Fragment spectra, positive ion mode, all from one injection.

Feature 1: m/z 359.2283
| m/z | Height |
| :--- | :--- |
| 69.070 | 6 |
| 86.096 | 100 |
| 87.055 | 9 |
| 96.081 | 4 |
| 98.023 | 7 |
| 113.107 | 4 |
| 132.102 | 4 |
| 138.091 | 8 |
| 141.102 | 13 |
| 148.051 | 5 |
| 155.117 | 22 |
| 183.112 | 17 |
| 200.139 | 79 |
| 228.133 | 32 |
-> [M+H]+ of C16H30N4O5; a weak lead is Asn-Leu-Ile, CCC(C)C(NC(=O)C(CC(C)C)NC(=O)C(N)CC(N)=O)C(=O)O or something close to it. Estimated probability 0.52. Retention time: 4.1 min.
Annotated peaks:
228.133 = C10H18N3O3+
200.139 = C9H18N3O2+
183.112 = C9H15N2O2+
155.117 = C8H15N2O+
141.102 = C7H13N2O+
138.091 = C8H12NO+
113.107 = C6H13N2+
98.023 = C4H4NO2+
96.081 = C6H10N+
87.055 = C3H7N2O+
86.096 = C5H12N+
69.070 = C5H9+

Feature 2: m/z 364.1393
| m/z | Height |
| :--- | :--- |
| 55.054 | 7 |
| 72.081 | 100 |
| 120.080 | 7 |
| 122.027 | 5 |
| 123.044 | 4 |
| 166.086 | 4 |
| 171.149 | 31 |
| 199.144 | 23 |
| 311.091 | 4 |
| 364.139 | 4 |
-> Best ion formula, uncertain: C15H26NO7S+. A better scan would help confirm this. Estimated probability 0.71. Retention time: 4.1 min.
Annotated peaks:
364.139 = precursor
166.086 = C9H12NO2+
122.027 = C3H8NO2S+
120.080 = C8H10N+
72.081 = C4H10N+
55.054 = C4H7+
Structure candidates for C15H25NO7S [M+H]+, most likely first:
0.11 NC(CSC(CC(=O)CCCCCCCC(=O)O)C(=O)O)C(=O)O (in silico)
0.89 other

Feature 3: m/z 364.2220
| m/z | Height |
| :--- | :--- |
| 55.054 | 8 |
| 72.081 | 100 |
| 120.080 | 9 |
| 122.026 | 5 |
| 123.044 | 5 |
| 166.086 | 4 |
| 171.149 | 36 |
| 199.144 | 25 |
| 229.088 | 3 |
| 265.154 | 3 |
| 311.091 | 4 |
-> [M+H]+ of C19H29N3O4; probably Val-Val-Phe, CC(C)C(N)C(=O)NC(C(=O)NC(Cc1ccccc1)C(=O)O)C(C)C or a near isomer. Class: Polypeptides. Estimated probability 0.74. Retention time: 4.2 min.
Annotated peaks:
199.144 = C10H19N2O2+
171.149 = C9H19N2O+
166.086 = C9H12NO2+
123.044 = C7H7O2+
120.080 = C8H10N+
72.081 = C4H10N+
55.054 = C4H7+
Structure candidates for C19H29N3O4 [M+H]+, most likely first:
0.74 Val-Val-Phe, CC(C)C(N)C(=O)NC(C(=O)NC(Cc1ccccc1)C(=O)O)C(C)C
0.26 other

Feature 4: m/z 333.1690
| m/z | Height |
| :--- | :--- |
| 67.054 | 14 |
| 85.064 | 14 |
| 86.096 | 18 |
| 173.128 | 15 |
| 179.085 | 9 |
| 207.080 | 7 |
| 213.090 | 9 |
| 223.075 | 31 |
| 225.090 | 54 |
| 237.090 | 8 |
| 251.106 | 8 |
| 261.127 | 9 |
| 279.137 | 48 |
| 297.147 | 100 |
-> Neutral losses: 2 H2O to 297.147, 3 H2O to 279.137. Small ions: 86.096 C5H12N+, 67.054 C5H7+. Often a marker: 86.096 (leucine or isoleucine immonium); isomers are possible. Retention time: 4.2 min.

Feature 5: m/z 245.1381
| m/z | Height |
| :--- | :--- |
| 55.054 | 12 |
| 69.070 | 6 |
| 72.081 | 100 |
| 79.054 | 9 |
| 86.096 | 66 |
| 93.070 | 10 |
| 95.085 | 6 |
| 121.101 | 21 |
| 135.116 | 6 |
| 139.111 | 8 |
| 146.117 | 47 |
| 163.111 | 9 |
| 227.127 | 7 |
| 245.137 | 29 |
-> Small ions: 135.116 C10H15+, 121.101 C9H13+, 95.085 C7H11+, 93.070 C7H9+, 86.096 C5H12N+, 79.054 C6H7+, 72.081 C4H10N+, 69.070 C5H9+, 55.054 C4H7+. Often a marker: 86.096 (leucine or isoleucine immonium); isomers are possible. Retention time: 4.2 min.

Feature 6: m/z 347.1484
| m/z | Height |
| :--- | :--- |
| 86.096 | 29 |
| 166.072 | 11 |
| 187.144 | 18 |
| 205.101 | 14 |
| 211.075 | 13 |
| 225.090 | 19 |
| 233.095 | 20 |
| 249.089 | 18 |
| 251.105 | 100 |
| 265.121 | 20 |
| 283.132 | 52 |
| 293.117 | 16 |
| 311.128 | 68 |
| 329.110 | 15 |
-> Neutral losses: 2 H2O to 311.128, 3 H2O to 293.117, CH2O2 + H2O to 283.132. Small ions: 86.096 C5H12N+. Often a marker: 86.096 (leucine or isoleucine immonium); isomers are possible. Retention time: 4.2 min.

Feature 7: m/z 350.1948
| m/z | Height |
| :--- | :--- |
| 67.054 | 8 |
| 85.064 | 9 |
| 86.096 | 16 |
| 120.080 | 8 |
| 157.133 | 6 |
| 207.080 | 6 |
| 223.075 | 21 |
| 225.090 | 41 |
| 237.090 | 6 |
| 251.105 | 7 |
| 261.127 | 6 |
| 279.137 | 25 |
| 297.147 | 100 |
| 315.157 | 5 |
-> Best ion formula, uncertain: C19H28NO5+. Another ion of the same compound would help confirm this. Estimated probability 0.74. Retention time: 4.2 min.
Annotated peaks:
315.157 = C19H23O4+ (H2O + NH3 lost)
297.147 = C19H21O3+ (2 H2O + NH3 lost)
279.137 = C19H19O2+ (H9NO3 lost)
261.127 = C19H17O+ (H11NO4 lost)
251.105 = C17H15O2+ (C2H13NO3 lost)
237.090 = C16H13O2+
85.064 = C5H9O+
67.054 = C5H7+

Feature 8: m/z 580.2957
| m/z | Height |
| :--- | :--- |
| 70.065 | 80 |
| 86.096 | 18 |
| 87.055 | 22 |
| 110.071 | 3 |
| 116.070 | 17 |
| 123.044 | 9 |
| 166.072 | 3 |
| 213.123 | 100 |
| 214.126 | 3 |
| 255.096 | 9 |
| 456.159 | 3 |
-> Small ions: 116.070 C5H10NO2+, 87.055 C3H7N2O+, 86.096 C5H12N+, 70.065 C4H8N+. Often a marker: 86.096 (leucine or isoleucine immonium), 70.065 (proline immonium); isomers are possible. Retention time: 4.2 min.

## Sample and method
Organism or sample type: Mus musculus
Mass spectrometer: Q Exactive
Study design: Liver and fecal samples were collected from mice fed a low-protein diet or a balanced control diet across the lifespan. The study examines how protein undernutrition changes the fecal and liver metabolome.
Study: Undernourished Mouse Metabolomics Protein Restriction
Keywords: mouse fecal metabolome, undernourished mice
